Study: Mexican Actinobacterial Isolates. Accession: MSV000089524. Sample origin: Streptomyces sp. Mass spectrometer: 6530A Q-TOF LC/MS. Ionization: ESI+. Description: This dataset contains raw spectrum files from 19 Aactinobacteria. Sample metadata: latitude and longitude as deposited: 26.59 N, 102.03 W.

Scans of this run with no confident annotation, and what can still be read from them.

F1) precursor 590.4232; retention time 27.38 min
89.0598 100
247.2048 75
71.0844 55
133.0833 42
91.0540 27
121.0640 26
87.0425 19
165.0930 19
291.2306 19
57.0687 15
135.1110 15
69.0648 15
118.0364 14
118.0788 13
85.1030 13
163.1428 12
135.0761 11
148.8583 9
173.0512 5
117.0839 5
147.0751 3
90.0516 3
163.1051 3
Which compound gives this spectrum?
[M+NH4]+ of C31H56O9, probably CCCCCCCCCc1ccc(OCCOCCOCCOCCOCCOCCOCCOCCO)cc1.
Candidates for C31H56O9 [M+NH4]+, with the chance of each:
CCCCCCCCCc1ccc(OCCOCCOCCOCCOCCOCCOCCOCCO)cc1 (0.72)
none of these (0.28)
Fragment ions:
57.0687 = C4H9+
71.0844 = C5H11+
87.0425 = C4H7O2+
91.0540 = C7H7+ benzyl/tropylium
121.0640 = C8H9O+
247.2048 = C17H27O+
291.2306 = C19H31O2+

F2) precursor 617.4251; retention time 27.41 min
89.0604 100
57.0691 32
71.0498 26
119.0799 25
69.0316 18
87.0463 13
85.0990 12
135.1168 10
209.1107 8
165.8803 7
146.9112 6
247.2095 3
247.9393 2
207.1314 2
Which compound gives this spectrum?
Tentatively Nonoxynol-9, CCCCCCCCCc1ccc(OCCOCCOCCOCCOCCOCCOCCOCCOCCO)cc1 or a related isomer (C33H60O10, [M+H]+).
Candidates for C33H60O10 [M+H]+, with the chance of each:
Nonoxynol-9, CCCCCCCCCc1ccc(OCCOCCOCCOCCOCCOCCOCCOCCOCCO)cc1 (0.44)
none of these (0.56)
Fragment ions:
57.0691 = C4H9+
69.0316 = C4H5O+
71.0498 = C4H7O+
89.0604 = C4H9O2+
135.1168 = C10H15+

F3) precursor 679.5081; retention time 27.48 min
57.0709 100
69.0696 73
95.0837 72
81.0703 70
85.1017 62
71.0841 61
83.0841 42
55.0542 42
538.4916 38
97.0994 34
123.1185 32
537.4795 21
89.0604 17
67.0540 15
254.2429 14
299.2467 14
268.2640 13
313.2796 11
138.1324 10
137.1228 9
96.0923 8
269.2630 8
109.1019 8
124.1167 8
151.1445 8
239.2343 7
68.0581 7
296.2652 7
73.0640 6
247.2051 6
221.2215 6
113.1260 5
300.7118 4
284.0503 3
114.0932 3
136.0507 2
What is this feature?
Precursor loses C2H8NO4P to 538.4916. Small ions: 123.1185 C9H15+, 109.1019 C8H13+, 97.0994 C7H13+, 89.0604 C4H9O2+, 85.1017 C6H13+, 83.0841 C6H11+, 81.0703 C6H9+, 71.0841 C5H11+, 69.0696 C5H9+, 57.0709 C4H9+, 55.0542 C4H7+. Commonly read as 89.0604 (polyethylene glycol unit), though other structures fit.

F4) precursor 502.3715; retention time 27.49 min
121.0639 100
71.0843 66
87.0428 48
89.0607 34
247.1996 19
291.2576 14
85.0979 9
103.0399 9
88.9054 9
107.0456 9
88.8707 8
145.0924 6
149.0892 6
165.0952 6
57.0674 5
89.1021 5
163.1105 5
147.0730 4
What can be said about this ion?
Ion C27H52NO7+, likely [M+NH4]+ of C27H48O7; structure open. This scan alone may not settle the call.
Candidates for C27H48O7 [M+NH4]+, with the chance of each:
CCCCCCCCCc1ccc(OCCOCCOCCOCCOCCOCCO)cc1 (0.38)
CCCCCCC(C)(C)c1ccc(OCCOCCOCCOCCOCCOCCO)cc1 (0.05)
CCCCCCCCCc1ccccc1OCCOCCOCCOCCOCCOCCO (0.03)
none of these (0.54)
Fragment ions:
71.0843 = C5H11+
87.0428 = C4H7O2+
103.0399 = C4H7O3+
121.0639 = C8H9O+
163.1105 = C11H15O+

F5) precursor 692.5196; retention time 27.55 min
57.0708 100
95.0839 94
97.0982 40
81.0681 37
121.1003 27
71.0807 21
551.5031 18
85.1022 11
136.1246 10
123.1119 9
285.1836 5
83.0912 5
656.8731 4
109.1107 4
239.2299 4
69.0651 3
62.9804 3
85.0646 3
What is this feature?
Probably PE 32:0, C37H74NO8P, as [M+H]+.
Fragment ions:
57.0708 = C4H9+
81.0681 = C6H9+
85.1022 = C6H13+
95.0839 = C7H11+
121.1003 = C9H13+
551.5031 = C35H67O4+

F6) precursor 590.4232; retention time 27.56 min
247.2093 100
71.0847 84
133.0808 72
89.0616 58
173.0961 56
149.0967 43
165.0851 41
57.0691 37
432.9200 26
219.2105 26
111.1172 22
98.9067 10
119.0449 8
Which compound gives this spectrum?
Tentative composition C31H60NO9+.

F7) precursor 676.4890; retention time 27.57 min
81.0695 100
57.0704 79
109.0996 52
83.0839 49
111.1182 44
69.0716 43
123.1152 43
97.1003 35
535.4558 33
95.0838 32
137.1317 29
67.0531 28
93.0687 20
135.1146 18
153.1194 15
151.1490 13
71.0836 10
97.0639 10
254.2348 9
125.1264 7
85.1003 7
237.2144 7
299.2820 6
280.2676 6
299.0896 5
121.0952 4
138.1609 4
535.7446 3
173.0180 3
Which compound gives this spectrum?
Tentative composition C36H71NO8P+.
Fragment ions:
57.0704 = C4H9+
67.0531 = C5H7+
69.0716 = C5H9+
71.0836 = C5H11+
81.0695 = C6H9+
83.0839 = C6H11+
85.1003 = C6H13+
93.0687 = C7H9+
95.0838 = C7H11+
97.0639 = C6H9O+
97.1003 = C7H13+
109.0996 = C8H13+
111.1182 = C8H15+
123.1152 = C9H15+
137.1317 = C10H17+
151.1490 = C11H19+

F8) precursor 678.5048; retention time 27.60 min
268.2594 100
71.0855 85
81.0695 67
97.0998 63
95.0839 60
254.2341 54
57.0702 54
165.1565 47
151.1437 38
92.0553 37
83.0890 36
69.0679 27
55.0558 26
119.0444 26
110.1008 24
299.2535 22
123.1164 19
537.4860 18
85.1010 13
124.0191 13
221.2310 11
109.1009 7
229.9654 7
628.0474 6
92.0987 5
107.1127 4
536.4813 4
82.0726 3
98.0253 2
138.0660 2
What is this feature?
Ion C36H73NO8P+, likely [M+NH4]+ of C36H69O8P; structure open. Likely class: Glycerophospholipids.
Fragment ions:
55.0558 = C4H7+
57.0702 = C4H9+
69.0679 = C5H9+
71.0855 = C5H11+
81.0695 = C6H9+
85.1010 = C6H13+
95.0839 = C7H11+
97.0998 = C7H13+
109.1009 = C8H13+
123.1164 = C9H15+
537.4860 = C34H65O4+

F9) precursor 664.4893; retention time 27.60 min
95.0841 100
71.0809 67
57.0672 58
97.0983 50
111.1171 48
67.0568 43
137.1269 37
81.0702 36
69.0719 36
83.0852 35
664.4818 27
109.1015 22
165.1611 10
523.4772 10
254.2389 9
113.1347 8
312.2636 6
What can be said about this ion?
Composition C35H71NO8P+; not identified further. This scan alone may not settle the call. Some main peaks are unassigned, so the spectrum may be mixed.

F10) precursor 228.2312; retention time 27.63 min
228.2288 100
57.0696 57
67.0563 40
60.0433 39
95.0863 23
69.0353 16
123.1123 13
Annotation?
Small ions: 60.0433 C2H6NO+, 57.0696 C4H9+.

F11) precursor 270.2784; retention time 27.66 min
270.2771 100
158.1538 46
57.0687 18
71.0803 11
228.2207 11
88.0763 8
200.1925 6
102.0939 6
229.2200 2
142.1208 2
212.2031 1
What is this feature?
Tentatively N-octylnonanamide, CCCCCCCCNC(=O)CCCCCCCC (C17H35NO, [M+H]+).
Candidates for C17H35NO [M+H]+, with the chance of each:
N-octylnonanamide, CCCCCCCCNC(=O)CCCCCCCC (0.60)
7-methyl-N-octyloctanamide, CCCCCCCCNC(=O)CCCCCC(C)C (0.06)
none of these (0.34)
Fragment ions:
57.0687 = C4H9+
88.0763 = C4H10NO+
142.1208 = C8H16NO+
158.1538 = C9H20NO+
270.2771 = C17H36NO+ precursor

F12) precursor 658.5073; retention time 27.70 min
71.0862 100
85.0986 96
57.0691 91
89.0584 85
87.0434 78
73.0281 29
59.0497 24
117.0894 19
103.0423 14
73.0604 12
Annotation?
Tentatively C13-Alcohol-10-ethoxylate, CCCCCCCCCCCCCOCCOCCOCCOCCOCCOCCOCCOCCOCCOCCO or a related isomer (C33H68O11, [M+NH4]+). Likely class: Organooxygen compounds.
Candidates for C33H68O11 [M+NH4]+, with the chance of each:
C13-Alcohol-10-ethoxylate, CCCCCCCCCCCCCOCCOCCOCCOCCOCCOCCOCCOCCOCCOCCO (0.18)
CCCCCCCCCCOCC(C)OCC(C)OCC(C)OCCOCCOCCOCCOCCOCCOCCO (0.04)
CCCCCCCCCCCCOCC(C)OCCOCCOCCOCCOCCOCCOCCOCCOCCO (in silico) (0.03)
CCCCCCCCCCCOCC(C)OCC(C)OCCOCCOCCOCCOCCOCCOCCOCCO (in silico) (0.03)
none of these (0.72)
Fragment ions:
57.0691 = C4H9+
59.0497 = C3H7O+
71.0862 = C5H11+
73.0281 = C3H5O2+
87.0434 = C4H7O2+
89.0584 = C4H9O2+
117.0894 = C6H13O2+

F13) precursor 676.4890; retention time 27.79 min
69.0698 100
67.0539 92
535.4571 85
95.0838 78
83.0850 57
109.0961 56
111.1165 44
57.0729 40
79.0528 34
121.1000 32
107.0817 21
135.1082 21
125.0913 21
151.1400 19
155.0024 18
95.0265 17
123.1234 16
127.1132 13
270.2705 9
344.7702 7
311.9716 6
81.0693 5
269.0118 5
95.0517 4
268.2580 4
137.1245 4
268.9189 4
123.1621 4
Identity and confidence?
Tentative composition C36H71NO8P+. Likely class: Glycerophospholipids.
Fragment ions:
67.0539 = C5H7+
69.0698 = C5H9+
79.0528 = C6H7+
81.0693 = C6H9+
83.0850 = C6H11+
95.0838 = C7H11+
111.1165 = C8H15+
121.1000 = C9H13+
127.1132 = C8H15O+

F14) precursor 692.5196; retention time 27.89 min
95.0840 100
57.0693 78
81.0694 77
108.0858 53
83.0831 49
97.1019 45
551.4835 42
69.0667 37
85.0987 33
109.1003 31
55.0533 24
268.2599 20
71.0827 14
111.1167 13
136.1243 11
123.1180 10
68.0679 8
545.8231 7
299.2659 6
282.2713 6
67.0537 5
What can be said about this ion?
Probably PE 32:0, C37H74NO8P, as [M+H]+.
Fragment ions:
55.0533 = C4H7+
57.0693 = C4H9+
67.0537 = C5H7+
81.0694 = C6H9+
95.0840 = C7H11+
97.1019 = C7H13+
109.1003 = C8H13+
111.1167 = C8H15+
123.1180 = C9H15+
268.2599 = C17H34NO+
551.4835 = C31H68O5P+

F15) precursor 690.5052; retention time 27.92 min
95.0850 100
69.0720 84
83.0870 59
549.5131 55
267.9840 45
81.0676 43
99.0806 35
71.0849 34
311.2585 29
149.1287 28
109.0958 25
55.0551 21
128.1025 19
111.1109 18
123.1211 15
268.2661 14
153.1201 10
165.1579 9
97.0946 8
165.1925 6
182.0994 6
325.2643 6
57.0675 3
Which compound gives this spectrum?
Tentative composition C37H73NO8P+.
Fragment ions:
55.0551 = C4H7+
71.0849 = C5H11+
83.0870 = C6H11+
95.0850 = C7H11+
99.0806 = C6H11O+
268.2661 = C17H34NO+
311.2585 = C19H35O3+

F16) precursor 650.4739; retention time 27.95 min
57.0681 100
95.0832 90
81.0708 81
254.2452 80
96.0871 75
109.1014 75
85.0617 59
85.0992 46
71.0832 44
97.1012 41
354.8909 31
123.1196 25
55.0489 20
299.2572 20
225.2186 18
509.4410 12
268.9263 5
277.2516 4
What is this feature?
Tentative composition C34H69NO8P+.
Fragment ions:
57.0681 = C4H9+
81.0708 = C6H9+
85.0992 = C6H13+
97.1012 = C7H13+
109.1014 = C8H13+
225.2186 = C15H29O+
254.2452 = C16H32NO+
277.2516 = C19H33O+
299.2572 = C18H35O3+
